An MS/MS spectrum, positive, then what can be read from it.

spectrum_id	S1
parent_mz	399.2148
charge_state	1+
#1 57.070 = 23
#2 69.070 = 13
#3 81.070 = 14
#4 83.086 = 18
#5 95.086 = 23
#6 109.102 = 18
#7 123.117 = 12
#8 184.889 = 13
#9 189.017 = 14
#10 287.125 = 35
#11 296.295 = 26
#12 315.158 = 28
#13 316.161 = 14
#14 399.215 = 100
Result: Peaks explained: 315.158 C17H24NaO4+, 287.125 C15H20NaO4+, 109.102 C8H13+, 95.086 C7H11+, 83.086 C6H11+, 57.070 C4H9+. Ion formula probably C22H32NaO5+. Retention time: 431 s.

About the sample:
Acquired on: Q Exactive
Run type: blank
Project: Nicotine Feeding Response Metabolomics
Accession: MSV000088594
